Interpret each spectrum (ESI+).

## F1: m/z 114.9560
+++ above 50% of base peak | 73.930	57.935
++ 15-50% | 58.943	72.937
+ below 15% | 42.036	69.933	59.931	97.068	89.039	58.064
Likely inorganic or metal-containing ion. (p = 0.80).

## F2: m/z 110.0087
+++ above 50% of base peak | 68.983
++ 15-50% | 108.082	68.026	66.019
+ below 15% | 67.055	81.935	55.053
Likely inorganic or metal-containing ion. (p = 0.80).

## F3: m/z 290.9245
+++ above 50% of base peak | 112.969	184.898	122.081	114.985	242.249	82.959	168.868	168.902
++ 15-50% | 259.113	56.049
By mass alone: 56.049 C3H6N+. No formula scored well. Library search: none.

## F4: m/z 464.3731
+++ above 50% of base peak | 46.066 [C2H8N+]
++ 15-50% | 367.799
+ below 15% | 64.977	343.871	413.838	287.934	286.889	90.977	414.842	282.806
Tentative composition C28H50NO4+. (p = 0.69).

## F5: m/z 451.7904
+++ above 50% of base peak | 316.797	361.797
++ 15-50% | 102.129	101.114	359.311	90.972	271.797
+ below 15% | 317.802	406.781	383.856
Likely inorganic or metal-containing ion. (p = 0.65).

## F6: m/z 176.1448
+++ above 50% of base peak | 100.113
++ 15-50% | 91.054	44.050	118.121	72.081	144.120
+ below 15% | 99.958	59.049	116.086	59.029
By mass alone: 91.054 C7H7+, 72.081 C4H10N+, 44.050 C2H6N+. No formula scored well. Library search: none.

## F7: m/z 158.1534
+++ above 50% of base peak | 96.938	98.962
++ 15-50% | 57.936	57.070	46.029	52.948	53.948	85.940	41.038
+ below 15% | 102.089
By mass alone: 57.070 C4H9+, 41.038 C3H5+. No formula scored well. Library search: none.

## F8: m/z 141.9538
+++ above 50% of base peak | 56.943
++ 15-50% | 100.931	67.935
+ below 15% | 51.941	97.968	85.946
Likely inorganic or metal-containing ion. (p = 0.80).

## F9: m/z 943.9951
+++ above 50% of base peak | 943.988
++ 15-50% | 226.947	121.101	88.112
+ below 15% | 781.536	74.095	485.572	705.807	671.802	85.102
By mass alone: 121.101 C9H13+, 88.112 C5H14N+. No formula scored well. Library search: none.

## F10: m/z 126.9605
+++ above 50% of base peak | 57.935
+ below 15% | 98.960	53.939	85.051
Likely inorganic or metal-containing ion. (p = 0.80).

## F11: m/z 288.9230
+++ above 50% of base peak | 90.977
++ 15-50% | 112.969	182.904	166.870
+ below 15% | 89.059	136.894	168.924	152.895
Likely inorganic or metal-containing ion. (p = 0.65).

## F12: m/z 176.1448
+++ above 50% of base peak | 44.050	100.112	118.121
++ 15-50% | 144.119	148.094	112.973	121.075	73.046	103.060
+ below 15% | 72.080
Neutral losses: CH4O to 144.119. By mass alone: 100.112 C6H14N+. No formula scored well. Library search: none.

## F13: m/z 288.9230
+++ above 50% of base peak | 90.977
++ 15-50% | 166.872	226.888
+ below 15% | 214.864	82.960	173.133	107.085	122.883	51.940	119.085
Likely inorganic or metal-containing ion. (p = 0.65).

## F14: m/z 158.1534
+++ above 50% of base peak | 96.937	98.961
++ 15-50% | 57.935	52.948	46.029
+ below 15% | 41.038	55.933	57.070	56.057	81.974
By mass alone: 57.070 C4H9+, 41.038 C3H5+. No formula scored well. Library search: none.

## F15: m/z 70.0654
+++ above 50% of base peak | 70.066 [precursor]	42.034 [C2H4N+]
+ below 15% | 54.036	68.049
Likely formula C4H7N ([M+H]+, ion C4H8N+). (p = 0.75).
Candidates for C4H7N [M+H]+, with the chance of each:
  1-Pyrroline, C1=NCCC1: 15%
  Butyronitrile, CCCC#N: 10%
  Isobutyronitrile, CC(C)C#N: 4%
  none of these: 71%

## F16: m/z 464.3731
+++ above 50% of base peak | 46.065 [C2H8N+]
+ below 15% | 83.084	71.085 [C5H11+]	311.805	400.864	353.816	371.786	85.101 [C6H13+]	130.156	414.846
Tentative composition C28H50NO4+. (p = 0.89).

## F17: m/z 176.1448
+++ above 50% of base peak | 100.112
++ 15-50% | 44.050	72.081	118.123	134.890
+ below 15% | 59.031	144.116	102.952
By mass alone: 100.112 C6H14N+, 72.081 C4H10N+. No formula scored well. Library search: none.

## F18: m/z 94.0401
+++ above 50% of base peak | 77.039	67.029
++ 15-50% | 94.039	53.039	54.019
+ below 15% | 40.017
Tentative composition C4H4N3+. The call may need more than this one scan.

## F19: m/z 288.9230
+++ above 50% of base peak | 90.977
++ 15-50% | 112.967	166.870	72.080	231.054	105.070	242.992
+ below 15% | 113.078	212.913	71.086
By mass alone: 72.080 C4H10N+, 71.086 C5H11+. No formula scored well. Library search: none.

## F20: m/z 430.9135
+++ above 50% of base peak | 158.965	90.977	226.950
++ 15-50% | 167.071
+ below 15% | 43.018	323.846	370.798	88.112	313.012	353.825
By mass alone: 88.112 C5H14N+, 43.018 C2H3O+. No formula scored well. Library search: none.

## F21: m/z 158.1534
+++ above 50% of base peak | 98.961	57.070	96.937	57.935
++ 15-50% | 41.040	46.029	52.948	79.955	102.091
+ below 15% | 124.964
Neutral losses: C4H8 to 102.091. By mass alone: 102.091 C5H12NO+. No formula scored well. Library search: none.

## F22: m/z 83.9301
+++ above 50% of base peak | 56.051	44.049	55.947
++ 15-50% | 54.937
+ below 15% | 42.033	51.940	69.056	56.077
No formula scored well. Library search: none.

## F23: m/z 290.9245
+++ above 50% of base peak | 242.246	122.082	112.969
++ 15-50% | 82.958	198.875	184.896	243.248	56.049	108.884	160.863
By mass alone: 56.049 C3H6N+. No formula scored well. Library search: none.

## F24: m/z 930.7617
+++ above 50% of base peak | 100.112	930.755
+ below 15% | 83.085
By mass alone: 100.112 C6H14N+, 83.085 C6H11+. No formula scored well. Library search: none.

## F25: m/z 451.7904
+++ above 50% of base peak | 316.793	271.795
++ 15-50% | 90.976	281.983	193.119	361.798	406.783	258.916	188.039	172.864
Likely inorganic or metal-containing ion. (p = 0.65).

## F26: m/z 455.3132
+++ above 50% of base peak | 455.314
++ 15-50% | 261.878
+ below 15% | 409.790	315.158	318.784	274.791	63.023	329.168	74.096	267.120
By mass alone: 74.096 C4H12N+, 63.023 C5H3+. No formula scored well. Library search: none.

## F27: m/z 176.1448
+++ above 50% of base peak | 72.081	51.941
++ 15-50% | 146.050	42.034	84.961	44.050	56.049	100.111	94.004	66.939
By mass alone: 72.081 C4H10N+, 44.050 C2H6N+, 42.034 C2H4N+. No formula scored well. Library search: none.

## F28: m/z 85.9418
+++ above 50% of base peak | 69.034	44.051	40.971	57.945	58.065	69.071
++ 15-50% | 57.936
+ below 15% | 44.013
No formula scored well. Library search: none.

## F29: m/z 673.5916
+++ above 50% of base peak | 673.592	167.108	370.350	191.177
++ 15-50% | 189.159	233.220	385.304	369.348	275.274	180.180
Tentative composition C47H77O2+. Some main peaks are unassigned, so the spectrum may be mixed.

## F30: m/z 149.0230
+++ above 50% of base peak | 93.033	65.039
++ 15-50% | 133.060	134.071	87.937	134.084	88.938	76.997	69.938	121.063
Composition C8H5O3+; not identified further. Some main peaks are unassigned, so the spectrum may be mixed.

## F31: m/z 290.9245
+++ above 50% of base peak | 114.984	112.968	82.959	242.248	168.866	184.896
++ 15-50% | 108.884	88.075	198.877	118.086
No formula scored well. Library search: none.

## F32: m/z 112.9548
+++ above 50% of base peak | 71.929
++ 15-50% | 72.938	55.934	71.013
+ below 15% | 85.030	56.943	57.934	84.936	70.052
Likely inorganic or metal-containing ion. (p = 0.80).

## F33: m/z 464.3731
+++ above 50% of base peak | 46.066 [C2H8N+]
+ below 15% | 100.111 [C6H14N+]	63.024 [C5H3+]	409.085	328.936	399.818	332.061	74.096 [C4H12N+]	312.842	227.951
Tentative composition C28H50NO4+. (p = 0.87).

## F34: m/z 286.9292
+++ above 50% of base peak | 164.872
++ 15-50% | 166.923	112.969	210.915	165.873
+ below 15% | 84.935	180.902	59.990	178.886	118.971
Likely inorganic or metal-containing ion. (p = 0.80).

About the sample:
Organism or sample type: Homo sapiens
Mass spectrometer: 6545 Q-TOF LC/MS
Data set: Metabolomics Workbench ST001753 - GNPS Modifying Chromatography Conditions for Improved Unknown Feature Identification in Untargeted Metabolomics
Tags: GNPS
Accession: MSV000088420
